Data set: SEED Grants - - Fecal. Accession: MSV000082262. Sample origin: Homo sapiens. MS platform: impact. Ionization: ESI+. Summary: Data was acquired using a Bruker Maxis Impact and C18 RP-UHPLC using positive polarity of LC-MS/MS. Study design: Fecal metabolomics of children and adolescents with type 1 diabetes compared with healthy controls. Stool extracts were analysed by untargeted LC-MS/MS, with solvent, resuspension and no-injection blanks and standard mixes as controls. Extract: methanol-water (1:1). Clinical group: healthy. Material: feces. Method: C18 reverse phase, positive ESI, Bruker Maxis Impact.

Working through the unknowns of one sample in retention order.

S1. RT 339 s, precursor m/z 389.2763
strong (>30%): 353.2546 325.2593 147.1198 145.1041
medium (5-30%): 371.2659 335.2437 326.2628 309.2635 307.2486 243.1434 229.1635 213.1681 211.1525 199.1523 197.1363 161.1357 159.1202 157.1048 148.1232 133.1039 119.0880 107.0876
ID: Precursor loses H2O to 371.2659, 2 H2O to 353.2546, 3 H2O to 335.2437, CH2O2 + H2O to 325.2593.

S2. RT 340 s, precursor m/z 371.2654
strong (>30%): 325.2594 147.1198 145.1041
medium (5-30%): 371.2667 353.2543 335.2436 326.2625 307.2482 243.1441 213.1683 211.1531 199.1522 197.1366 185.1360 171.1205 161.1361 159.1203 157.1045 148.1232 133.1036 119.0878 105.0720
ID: Precursor loses H2O to 353.2543, 2 H2O to 335.2436, CH2O2 to 325.2594, CH2O2 + H2O to 307.2482.

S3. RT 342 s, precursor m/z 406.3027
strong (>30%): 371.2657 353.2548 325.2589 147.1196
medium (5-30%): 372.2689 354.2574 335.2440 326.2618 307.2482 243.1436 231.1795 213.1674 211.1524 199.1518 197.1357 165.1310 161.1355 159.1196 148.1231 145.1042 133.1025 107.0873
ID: Precursor loses H2O + NH3 to 371.2657. Small ions: 133.1025 C10H13+.

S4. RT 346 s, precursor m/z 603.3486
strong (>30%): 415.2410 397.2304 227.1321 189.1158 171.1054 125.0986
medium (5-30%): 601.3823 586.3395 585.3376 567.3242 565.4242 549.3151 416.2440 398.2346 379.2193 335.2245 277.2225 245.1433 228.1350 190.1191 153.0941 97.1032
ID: Precursor loses H2O to 585.3376. Ranked ion formulas (unconfirmed): C36H47N2O6+ (78% of fragment height).

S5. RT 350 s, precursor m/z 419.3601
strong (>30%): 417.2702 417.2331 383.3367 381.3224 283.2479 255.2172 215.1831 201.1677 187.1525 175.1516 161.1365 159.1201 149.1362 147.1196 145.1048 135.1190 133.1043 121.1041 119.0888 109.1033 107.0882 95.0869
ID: No annotation.

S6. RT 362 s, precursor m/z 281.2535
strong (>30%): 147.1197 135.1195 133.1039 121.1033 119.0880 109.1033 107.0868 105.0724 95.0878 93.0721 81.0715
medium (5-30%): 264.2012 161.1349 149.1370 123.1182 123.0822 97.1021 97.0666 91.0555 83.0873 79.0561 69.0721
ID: Unassigned.

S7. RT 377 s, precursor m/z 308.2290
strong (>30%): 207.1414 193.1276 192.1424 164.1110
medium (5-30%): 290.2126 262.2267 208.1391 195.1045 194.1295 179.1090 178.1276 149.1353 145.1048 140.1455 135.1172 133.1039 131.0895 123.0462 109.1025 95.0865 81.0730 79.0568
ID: Small ions: 95.0865 C7H11+.

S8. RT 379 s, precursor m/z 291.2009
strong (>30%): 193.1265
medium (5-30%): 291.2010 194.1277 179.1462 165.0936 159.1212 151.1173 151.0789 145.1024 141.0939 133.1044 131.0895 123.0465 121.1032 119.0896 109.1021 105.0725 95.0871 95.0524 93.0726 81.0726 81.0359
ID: Ranked ion formulas (unconfirmed): C15H31O3S+ (44% of fragment height).

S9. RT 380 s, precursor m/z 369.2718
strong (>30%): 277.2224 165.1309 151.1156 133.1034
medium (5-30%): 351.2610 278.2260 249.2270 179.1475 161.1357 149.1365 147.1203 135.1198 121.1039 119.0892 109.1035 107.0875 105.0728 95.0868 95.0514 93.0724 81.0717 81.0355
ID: Precursor loses H2O to 351.2610. Small ions: 95.0868 C7H11+.

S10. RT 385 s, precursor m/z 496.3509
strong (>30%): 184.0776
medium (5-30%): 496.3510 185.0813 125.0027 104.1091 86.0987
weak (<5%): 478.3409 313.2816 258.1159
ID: Best ion formula, uncertain: C24H50NO9+. This spectrum alone may not be enough to confirm it. Much of the strong signal is not assigned to this ion.

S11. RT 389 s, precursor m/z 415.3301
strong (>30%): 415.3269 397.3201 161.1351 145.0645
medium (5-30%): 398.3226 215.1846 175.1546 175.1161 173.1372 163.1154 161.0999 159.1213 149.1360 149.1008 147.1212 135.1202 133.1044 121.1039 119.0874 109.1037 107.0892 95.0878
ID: Precursor loses H2O to 397.3201.

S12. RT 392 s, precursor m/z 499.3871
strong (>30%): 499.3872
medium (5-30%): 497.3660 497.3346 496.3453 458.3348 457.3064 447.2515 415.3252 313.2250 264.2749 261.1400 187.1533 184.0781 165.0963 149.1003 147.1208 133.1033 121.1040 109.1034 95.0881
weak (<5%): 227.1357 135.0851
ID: Unassigned.

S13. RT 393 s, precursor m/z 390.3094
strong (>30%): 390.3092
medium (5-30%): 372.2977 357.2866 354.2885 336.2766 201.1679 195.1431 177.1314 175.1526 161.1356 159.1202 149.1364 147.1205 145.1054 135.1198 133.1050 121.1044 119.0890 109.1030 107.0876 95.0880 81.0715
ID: Precursor loses H2O to 372.2977, 2 H2O to 354.2885, 3 H2O to 336.2766.

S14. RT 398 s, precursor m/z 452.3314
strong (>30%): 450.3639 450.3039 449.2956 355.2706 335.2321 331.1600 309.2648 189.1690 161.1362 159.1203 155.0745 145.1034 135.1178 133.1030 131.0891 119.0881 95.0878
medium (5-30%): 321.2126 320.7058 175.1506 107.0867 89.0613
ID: Small ions: 135.1178 C10H15+, 107.0867 C8H11+.

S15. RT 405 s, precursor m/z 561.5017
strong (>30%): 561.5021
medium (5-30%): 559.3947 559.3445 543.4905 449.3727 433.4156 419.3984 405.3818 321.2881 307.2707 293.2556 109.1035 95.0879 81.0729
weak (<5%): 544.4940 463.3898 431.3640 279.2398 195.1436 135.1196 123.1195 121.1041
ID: Precursor loses H2O to 543.4905.
